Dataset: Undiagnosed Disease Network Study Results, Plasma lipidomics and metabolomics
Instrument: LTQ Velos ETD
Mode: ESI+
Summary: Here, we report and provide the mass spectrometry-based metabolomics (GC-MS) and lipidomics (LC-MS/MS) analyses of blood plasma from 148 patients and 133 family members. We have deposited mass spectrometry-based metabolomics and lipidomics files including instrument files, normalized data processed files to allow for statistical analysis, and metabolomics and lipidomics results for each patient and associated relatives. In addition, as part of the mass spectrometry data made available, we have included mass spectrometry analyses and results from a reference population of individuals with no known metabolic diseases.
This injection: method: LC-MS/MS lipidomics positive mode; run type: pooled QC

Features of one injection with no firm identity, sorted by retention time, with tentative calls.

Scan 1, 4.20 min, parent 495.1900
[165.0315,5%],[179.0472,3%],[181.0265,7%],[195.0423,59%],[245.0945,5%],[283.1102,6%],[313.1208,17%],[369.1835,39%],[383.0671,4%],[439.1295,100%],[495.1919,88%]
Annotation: Ranked ion formulas (unconfirmed): C21H37O9P2+, score 0.42. Neutral losses: C4H8 to 439.1295.

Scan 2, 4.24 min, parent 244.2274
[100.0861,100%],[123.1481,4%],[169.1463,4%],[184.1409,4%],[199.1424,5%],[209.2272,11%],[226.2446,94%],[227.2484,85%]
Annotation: Best ion formula, uncertain: C14H30NO2+. Much of the strong signal is not assigned to this ion.

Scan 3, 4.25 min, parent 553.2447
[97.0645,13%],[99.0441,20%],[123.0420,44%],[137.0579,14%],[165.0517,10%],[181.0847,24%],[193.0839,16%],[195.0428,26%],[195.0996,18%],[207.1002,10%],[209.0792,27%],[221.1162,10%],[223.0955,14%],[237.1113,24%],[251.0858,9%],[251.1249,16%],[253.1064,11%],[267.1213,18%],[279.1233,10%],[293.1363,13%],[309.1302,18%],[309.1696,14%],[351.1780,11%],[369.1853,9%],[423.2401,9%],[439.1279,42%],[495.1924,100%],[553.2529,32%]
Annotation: Fragments with one fitting formula: 99.0441 C5H7O2+.

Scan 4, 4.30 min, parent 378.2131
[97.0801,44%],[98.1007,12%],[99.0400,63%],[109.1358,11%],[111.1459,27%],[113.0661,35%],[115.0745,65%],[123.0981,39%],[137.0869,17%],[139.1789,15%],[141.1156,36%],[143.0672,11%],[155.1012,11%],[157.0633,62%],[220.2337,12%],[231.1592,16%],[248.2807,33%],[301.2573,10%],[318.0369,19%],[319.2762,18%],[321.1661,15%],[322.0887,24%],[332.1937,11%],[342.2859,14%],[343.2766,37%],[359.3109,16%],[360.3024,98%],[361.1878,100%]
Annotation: Best ion formula, uncertain: C17H32NO8+. A better scan would help confirm this. Much of the strong signal is not assigned to this ion.

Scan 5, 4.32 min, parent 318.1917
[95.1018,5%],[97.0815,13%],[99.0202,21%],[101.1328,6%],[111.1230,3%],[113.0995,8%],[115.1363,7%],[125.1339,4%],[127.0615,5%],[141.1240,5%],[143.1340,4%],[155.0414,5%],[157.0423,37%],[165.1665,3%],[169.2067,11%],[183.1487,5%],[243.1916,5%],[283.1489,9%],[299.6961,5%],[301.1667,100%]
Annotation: Composition C15H28NO6+; not identified further. A better scan would help confirm this.

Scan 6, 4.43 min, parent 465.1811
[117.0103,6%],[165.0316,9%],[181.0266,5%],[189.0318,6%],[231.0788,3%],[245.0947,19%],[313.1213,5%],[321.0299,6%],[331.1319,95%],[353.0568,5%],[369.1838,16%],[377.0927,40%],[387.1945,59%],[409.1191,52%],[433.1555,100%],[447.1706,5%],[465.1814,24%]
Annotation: Ranked ion formulas (unconfirmed): C20H35O8P2+, score 0.58. The first would be C20H34O8P2 as [M+H]+. If C20H35O8P2+: main product ions: 447.1706 C20H33O7P2+, 433.1555 C19H31O7P2+, 409.1191 C16H27O8P2+, 377.0927 C15H23O7P2+, 369.1838 C19H30O5P+, 353.0568 C12H19O8P2+, 321.0299 C11H15O7P2+, 313.1213 C15H22O5P+, 245.0947 C11H18O4P+, 189.0318 C7H10O4P+, 181.0266 C5H10O5P+, 165.0316 C5H10O4P+. Neutral losses: CH4O to 433.1555, C4H8 to 409.1191.

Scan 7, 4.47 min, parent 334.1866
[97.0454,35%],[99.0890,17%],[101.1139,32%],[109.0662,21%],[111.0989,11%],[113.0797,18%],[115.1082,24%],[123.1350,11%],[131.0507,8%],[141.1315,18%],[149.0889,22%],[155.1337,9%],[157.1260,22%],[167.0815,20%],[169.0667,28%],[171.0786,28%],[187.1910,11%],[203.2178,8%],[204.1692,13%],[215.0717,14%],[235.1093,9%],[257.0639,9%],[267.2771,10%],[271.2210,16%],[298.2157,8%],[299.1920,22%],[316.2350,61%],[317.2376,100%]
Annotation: Composition C15H28NO7+; not identified further. A better scan would help confirm this. Much of the strong signal is not assigned to this ion.

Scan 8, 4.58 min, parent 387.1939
[175.0161,12%],[231.0787,8%],[275.0687,9%],[331.1316,100%] <C18H15N6O+ (loss of C4H8)>,[387.1944,11%] <precursor>
Annotation: Best ion formula, uncertain: C22H23N6O+. Possibly formed in the source. Estimated probability 0.68.

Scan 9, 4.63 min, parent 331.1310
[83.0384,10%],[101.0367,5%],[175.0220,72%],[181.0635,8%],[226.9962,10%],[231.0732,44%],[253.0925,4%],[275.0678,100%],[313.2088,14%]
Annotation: Best ion formula, uncertain: C18H15N6O+. Possibly formed in the source. Much of the strong signal is not assigned to this ion.

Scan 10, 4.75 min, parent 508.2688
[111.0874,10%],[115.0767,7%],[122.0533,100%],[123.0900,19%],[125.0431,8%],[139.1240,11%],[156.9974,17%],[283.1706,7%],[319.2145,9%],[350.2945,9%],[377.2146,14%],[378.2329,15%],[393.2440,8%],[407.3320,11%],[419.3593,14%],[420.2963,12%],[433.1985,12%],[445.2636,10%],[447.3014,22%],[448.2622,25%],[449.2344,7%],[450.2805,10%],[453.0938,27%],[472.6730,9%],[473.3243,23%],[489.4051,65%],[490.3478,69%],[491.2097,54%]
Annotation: Fragments with one fitting formula: 139.1240 C8H15N2+.

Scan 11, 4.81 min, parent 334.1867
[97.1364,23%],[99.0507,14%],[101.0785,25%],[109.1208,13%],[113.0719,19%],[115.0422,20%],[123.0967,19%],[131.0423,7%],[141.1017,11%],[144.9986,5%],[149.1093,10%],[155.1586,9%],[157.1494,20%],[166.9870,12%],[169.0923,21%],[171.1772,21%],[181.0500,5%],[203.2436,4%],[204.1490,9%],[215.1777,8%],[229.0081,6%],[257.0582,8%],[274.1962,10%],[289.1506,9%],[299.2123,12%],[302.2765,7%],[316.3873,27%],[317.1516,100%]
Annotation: Composition C15H28NO7+; not identified further. A better scan would help confirm this. Much of the strong signal is not assigned to this ion.

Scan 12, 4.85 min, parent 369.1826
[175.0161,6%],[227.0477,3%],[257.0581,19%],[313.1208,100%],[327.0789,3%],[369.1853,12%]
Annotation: Best ion formula, uncertain: C21H25N2O4+. A better scan would help confirm this.

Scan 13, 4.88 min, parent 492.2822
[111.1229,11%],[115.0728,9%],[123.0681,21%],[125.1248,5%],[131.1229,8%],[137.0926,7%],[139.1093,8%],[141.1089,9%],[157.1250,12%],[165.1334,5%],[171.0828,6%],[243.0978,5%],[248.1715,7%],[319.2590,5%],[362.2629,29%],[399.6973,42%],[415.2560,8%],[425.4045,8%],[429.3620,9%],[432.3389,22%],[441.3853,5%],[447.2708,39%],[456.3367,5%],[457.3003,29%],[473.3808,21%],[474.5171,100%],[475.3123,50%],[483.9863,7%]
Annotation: Best ion formula, uncertain: C23H42NO10+. A better scan would help confirm this. Much of the strong signal is not assigned to this ion.

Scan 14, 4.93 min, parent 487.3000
[319.1103,11%] <C17H20O4P+ (loss of C12H24)>,[375.1729,100%] <C21H28O4P+ (loss of C8H16)>,[431.2358,26%] <C25H36O4P+ (loss of C4H8)>
Annotation: [M+H]+ of C29H43O4P; best candidate, uncertain: CC(C)(C)c1cc2c(c(C(C)(C)C)c1)OP(=O)(O)Oc1c(cc(C(C)(C)C)cc1C(C)(C)C)C2. Class: Organic phosphoric acids and derivatives. Estimated probability 0.52.
Chance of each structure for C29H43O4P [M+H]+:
52% CC(C)(C)c1cc2c(c(C(C)(C)C)c1)OP(=O)(O)Oc1c(cc(C(C)(C)C)cc1C(C)(C)C)C2
4% CC(C)(C)c1ccc2c(C(C)(C)C)c1Cc1c(C(C)(C)C)ccc(c1C(C)(C)C)OP(=O)(O)O2
4% COP1(=O)Oc2c(cc(C(C)(C)C)cc2C(C)(C)C)-c2cc(C(C)(C)C)cc(C(C)(C)C)c2O1
4% CC(C)(C)c1cc2c(c(C(C)(C)C)c1)Cc1c(cc(C(C)(C)C)cc1C(C)(C)C)OP(=O)(O)O2
36% not listed

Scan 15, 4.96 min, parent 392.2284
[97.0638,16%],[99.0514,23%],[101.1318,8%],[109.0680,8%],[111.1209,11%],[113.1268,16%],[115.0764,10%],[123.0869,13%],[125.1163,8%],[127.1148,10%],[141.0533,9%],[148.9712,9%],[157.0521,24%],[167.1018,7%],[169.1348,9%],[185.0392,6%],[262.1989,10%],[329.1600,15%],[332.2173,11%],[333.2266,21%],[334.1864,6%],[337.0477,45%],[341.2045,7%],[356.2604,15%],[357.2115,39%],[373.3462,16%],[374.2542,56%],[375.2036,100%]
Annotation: Best ion formula, uncertain: C18H34NO8+. A better scan would help confirm this.

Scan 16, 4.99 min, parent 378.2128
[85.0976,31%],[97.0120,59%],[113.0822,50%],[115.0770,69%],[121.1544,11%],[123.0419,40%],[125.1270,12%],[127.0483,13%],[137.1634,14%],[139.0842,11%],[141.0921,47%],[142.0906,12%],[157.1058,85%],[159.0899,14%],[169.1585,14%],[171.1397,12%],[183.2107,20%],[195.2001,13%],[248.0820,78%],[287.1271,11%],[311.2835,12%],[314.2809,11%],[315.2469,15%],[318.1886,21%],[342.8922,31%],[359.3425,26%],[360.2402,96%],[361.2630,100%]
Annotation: Best ion formula, uncertain: C17H32NO8+. A better scan would help confirm this. Much of the strong signal is not assigned to this ion.

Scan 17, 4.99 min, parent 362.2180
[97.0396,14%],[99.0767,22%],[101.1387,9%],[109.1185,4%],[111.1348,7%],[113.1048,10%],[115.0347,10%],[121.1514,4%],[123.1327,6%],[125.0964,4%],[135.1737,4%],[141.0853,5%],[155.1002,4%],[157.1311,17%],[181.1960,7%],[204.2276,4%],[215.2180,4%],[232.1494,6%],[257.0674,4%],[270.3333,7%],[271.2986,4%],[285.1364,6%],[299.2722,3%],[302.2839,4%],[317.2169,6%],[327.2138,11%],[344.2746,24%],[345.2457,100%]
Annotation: Composition C17H32NO7+; not identified further. A better scan would help confirm this. Much of the strong signal is not assigned to this ion.

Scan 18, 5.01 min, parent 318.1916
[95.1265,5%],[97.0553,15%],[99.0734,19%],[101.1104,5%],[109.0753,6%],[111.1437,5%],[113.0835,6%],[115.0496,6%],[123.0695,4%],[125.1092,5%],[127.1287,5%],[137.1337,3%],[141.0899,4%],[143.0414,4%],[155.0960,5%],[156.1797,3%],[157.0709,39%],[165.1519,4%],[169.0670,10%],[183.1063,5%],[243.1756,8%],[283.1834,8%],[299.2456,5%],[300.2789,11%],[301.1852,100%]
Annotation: Composition C15H28NO6+; not identified further. A better scan would help confirm this. Much of the strong signal is not assigned to this ion.

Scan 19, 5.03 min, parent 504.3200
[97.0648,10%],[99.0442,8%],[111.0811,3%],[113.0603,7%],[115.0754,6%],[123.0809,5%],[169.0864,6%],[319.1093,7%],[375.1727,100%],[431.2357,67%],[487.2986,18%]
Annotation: Fragments with one fitting formula: 123.0809 C8H11O+, 115.0754 C6H11O2+, 113.0603 C6H9O2+, 99.0442 C5H7O2+, 97.0648 C6H9O+.
